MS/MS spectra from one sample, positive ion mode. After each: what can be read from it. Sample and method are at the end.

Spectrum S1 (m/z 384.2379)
80.050 | 6 = C5H6N+ / 95.086 | 6 = C7H11+ / 112.040 | 5 = C5H6NO2+ / 139.893 | 5 / 143.107 | 8 = C8H15O2+ / 154.050 | 14 = C7H8NO3+ / 161.911 | 5 / 170.181 | 6 / 208.133 | 6 = C12H18NO2+ / 222.149 | 8 = C13H20NO2+ / 226.144 | 15 = C12H20NO3+ / 242.174 | 6 = C13H24NO3+ / 246.276 | 6 / 250.144 | 75 = C14H20NO3+ / 251.147 | 9 / 268.154 | 100 = C14H22NO4+ / 269.158 | 10 / 340.248 | 8 = C19H34NO4+ (loss of CO2)
Annotation: Best ion formula, uncertain: C20H34NO6+. Retention 4.1 min.

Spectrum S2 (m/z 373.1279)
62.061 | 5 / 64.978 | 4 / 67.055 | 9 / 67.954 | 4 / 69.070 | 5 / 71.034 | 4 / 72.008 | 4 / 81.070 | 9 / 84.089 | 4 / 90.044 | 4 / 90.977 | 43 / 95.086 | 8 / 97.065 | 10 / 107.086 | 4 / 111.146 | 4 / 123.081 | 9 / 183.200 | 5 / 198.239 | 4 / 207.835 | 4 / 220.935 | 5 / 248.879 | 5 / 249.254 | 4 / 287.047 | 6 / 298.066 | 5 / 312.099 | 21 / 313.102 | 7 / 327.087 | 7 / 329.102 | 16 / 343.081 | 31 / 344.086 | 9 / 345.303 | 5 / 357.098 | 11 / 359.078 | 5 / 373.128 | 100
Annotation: Losses from the precursor: C2H6O to 327.087. By mass alone: 123.081 C8H11O+, 107.086 C8H11+, 97.065 C6H9O+, 95.086 C7H11+, 81.070 C6H9+, 72.008 C2H2NO2+, 69.070 C5H9+, 67.055 C5H7+, 62.061 C2H8NO+. Formula: undetermined. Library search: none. Retention 4.2 min.

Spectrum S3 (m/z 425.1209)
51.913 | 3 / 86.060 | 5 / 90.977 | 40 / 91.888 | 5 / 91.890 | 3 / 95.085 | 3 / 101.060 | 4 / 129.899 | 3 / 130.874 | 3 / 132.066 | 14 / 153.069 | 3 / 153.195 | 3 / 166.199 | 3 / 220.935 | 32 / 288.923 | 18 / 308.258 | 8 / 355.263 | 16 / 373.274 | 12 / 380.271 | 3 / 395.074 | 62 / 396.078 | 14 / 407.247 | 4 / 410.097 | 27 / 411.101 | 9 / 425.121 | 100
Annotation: Ion C21H22NaO8+, likely [M+Na]+ of C21H22O8; structure open. Retention 4.4 min.

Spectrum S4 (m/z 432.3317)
51.049 | 8 / 55.055 | 8 = C4H7+ / 59.913 | 6 / 64.951 | 7 / 71.086 | 11 = C5H11+ / 79.922 | 7 / 81.034 | 9 = C5H5O+ / 81.070 | 10 = C6H9+ / 84.866 | 7 / 85.954 | 7 / 89.060 | 15 / 90.977 | 10 / 91.889 | 10 / 95.086 | 21 = C7H11+ / 98.882 | 8 / 107.086 | 16 = C8H11+ / 119.086 | 100 = C9H11+ / 120.089 | 9 / 133.065 | 16 = C9H9O+ / 134.068 | 10 / 135.081 | 53 = C9H11O+ / 149.133 | 10 = C11H17+ / 153.075 | 9 / 176.819 | 9 / 331.225 | 25 / 373.235 | 24
Annotation: Best ion formula, uncertain: C23H46NO6+. This ion alone may not settle the call. Retention 4.6 min.

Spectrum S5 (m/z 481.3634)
58.066 | 16 = C3H8N+ / 81.034 | 5 = C5H5O+ / 81.070 | 4 / 86.060 | 100 = C4H8NO+ / 87.063 | 5 / 90.055 | 4 = C3H8NO2+ / 95.086 | 3 / 132.066 | 15 = C5H10NO3+ / 157.097 | 11 = C7H13N2O2+ / 161.092 | 33 = C6H13N2O3+ / 185.092 | 6 = C8H13N2O3+ / 203.103 | 74 = C8H15N2O4+ / 204.106 | 5 / 303.268 | 5 = C21H35O+ / 437.264 | 45
Annotation: Best ion formula, uncertain: C27H49N2O5+. This ion alone may not settle the call. Retention 5.0 min.

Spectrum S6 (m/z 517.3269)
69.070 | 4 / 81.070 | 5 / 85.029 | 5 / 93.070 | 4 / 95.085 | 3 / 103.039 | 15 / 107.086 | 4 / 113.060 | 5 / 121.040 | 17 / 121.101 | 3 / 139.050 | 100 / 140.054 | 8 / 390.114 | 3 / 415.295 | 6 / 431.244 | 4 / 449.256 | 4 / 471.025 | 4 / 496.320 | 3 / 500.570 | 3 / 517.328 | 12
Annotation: By mass alone: 139.050 C6H7N2O2+, 113.060 C6H9O2+, 103.039 C4H7O3+. Formula candidates: C29H45N2O6+ 0.39. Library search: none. Retention 5.0 min.

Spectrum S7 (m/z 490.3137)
55.055 | 4 / 57.929 | 4 / 58.062 | 5 / 61.901 | 4 / 69.070 | 5 = C5H9+ / 95.086 | 5 = C7H11+ / 111.014 | 4 / 126.153 | 4 / 140.069 | 9 = C5H11NNaO2+ / 150.053 | 6 = C6H9NNaO2+ / 152.032 | 100 = C5H7NNaO3+ / 153.036 | 5 / 163.919 | 5 / 167.070 | 5 = C9H11O3+ / 170.043 | 100 = C5H9NNaO4+ / 171.046 | 7 / 194.043 | 13 = C7H9NNaO4+ / 212.053 | 78 = C7H11NNaO5+ / 311.915 | 5 / 343.261 | 20 = C21H36NaO2+ / 374.849 | 6 / 414.713 | 5 / 453.944 | 5 / 490.314 | 23 = C26H45NNaO6+ (precursor)
Annotation: Best ion formula, uncertain: C26H45NNaO6+. Retention 5.1 min.

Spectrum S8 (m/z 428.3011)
57.070 | 7 = C4H9+ / 67.055 | 13 = C5H7+ / 69.070 | 8 = C5H9+ / 71.086 | 47 = C5H11+ / 79.054 | 8 = C6H7+ / 81.034 | 31 = C5H5O+ / 81.070 | 16 = C6H9+ / 83.086 | 12 = C6H11+ / 88.040 | 10 = C3H6NO2+ / 91.888 | 11 / 93.070 | 11 = C7H9+ / 95.049 | 15 = C6H7O+ / 95.086 | 10 = C7H11+ / 97.065 | 7 = C6H9O+ / 98.984 | 7 / 99.081 | 25 = C6H11O+ / 107.049 | 6 = C7H7O+ / 109.065 | 7 = C7H9O+ / 109.101 | 10 = C8H13+ / 116.034 | 56 = C4H6NO3+ / 117.070 | 7 = C9H9+ / 119.086 | 23 = C9H11+ / 121.065 | 6 = C8H9O+ / 121.101 | 9 = C9H13+ / 123.080 | 6 = C8H11O+ / 125.097 | 9 = C8H13O+ / 130.050 | 41 = C5H8NO3+ / 133.101 | 9 = C10H13+ / 139.112 | 7 = C9H15O+ / 158.045 | 15 = C6H8NO4+ / 175.113 | 8 = C12H15O+ / 176.056 | 100 = C6H10NO5+ / 177.059 | 7 / 177.128 | 8 = C12H17O+ / 219.138 | 13 = C14H19O2+ / 361.233 | 16
Annotation: Best ion formula, uncertain: C23H42NO6+. Retention 5.2 min.
Candidates for C23H41NO6 [M+H]+, with the chance of each: CCCCCCCCCCCCCCCCC(=O)N(C(C)=O)C(CC(=O)O)C(=O)O (in silico) (0.14); other (0.86)

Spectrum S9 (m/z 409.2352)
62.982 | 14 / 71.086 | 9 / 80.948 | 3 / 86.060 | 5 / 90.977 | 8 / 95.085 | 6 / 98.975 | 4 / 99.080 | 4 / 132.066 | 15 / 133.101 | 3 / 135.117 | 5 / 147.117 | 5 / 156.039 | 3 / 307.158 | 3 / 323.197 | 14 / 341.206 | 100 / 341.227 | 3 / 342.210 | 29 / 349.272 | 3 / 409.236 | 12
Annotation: By mass alone: 147.117 C11H15+, 135.117 C10H15+, 132.066 C5H10NO3+, 95.085 C7H11+, 71.086 C5H11+. Formula: undetermined. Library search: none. Retention 5.4 min.

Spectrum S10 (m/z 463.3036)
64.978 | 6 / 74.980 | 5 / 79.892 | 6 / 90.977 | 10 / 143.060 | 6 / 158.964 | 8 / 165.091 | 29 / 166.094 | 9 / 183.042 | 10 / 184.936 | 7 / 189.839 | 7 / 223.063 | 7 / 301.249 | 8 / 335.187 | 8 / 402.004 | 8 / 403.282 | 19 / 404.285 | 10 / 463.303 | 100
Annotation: Composition C25H44NaO6+; not identified further. This ion alone may not settle the call. Retention 6.3 min.

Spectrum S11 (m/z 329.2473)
57.070 | 13 = C4H9+ / 67.055 | 24 = C5H7+ / 69.070 | 17 = C5H9+ / 71.086 | 11 = C5H11+ / 72.081 | 19 / 79.054 | 16 = C6H7+ / 81.070 | 45 = C6H9+ / 90.091 | 91 / 91.054 | 21 = C7H7+ / 93.070 | 45 = C7H9+ / 95.086 | 46 = C7H11+ / 105.070 | 21 = C8H9+ / 107.086 | 26 = C8H11+ / 109.101 | 36 = C8H13+ / 117.070 | 24 = C9H9+ / 119.086 | 32 = C9H11+ / 121.101 | 38 = C9H13+ / 123.117 | 15 = C9H15+ / 131.086 | 25 = C10H11+ / 133.101 | 35 = C10H13+ / 135.117 | 23 = C10H15+ / 145.102 | 29 = C11H13+ / 147.117 | 22 = C11H15+ / 149.133 | 18 = C11H17+ / 159.117 | 27 = C12H15+ / 161.133 | 28 = C12H17+ / 163.148 | 14 = C12H19+ / 171.117 | 10 = C13H15+ / 173.133 | 18 = C13H17+ / 175.148 | 24 = C13H19+ / 187.148 | 14 = C14H19+ / 201.164 | 16 = C15H21+ / 207.138 | 12 = C13H19O2+ / 215.179 | 11 = C16H23+ / 219.138 | 10 = C14H19O2+ / 329.247 | 100 = C22H33O2+ (precursor)
Annotation: Composition C22H33O2+; not identified further. Retention 6.5 min.

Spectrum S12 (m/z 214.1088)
54.034 | 6 = C3H4N+ / 81.045 | 10 = C4H5N2+ / 81.070 | 8 = C6H9+ / 88.076 | 5 / 91.029 | 17 = C5H3N2+ / 92.037 | 8 / 93.045 | 7 = C5H5N2+ / 95.060 | 6 = C5H7N2+ / 95.086 | 14 / 97.065 | 7 / 97.076 | 10 = C5H9N2+ / 107.061 | 9 = C6H7N2+ / 120.056 | 6 = C6H6N3+ (loss of C5H6N2) / 122.071 | 13 = C6H8N3+ (loss of C5H4N2) / 123.081 | 8 / 132.056 | 53 = C7H6N3+ (loss of C4H6N2) / 133.064 | 25 = C7H7N3+• / 134.072 | 31 = C7H8N3+ (loss of C4H4N2) / 135.117 | 6 / 136.087 | 13 = C7H10N3+ (loss of C4H2N2) / 146.071 | 12 = C8H8N3+ (loss of C3H4N2) / 147.080 | 5 / 148.087 | 8 = C8H10N3+ (loss of C3H2N2) / 150.066 | 7 / 161.082 | 5 = C8H9N4+ (loss of C3H3N) / 163.098 | 5 / 172.075 | 5 / 173.083 | 90 = C9H9N4+ (loss of C2H3N) / 174.078 | 13 = C8H8N5+ (loss of C3H4) / 174.090 | 100 = C9H10N4+• / 175.099 | 24 = C9H11N4+ (loss of C2HN) / 187.098 | 11 = C10H11N4+ (loss of HCN) / 188.106 | 21 = C10H12N4+• / 192.020 | 5 / 200.093 | 7 = C10H10N5+ (loss of CH2) / 214.109 | 42 = C11H12N5+ (precursor)
Annotation: Composition C11H12N5+; not identified further. This scan alone may not settle the call. Retention 7.7 min.

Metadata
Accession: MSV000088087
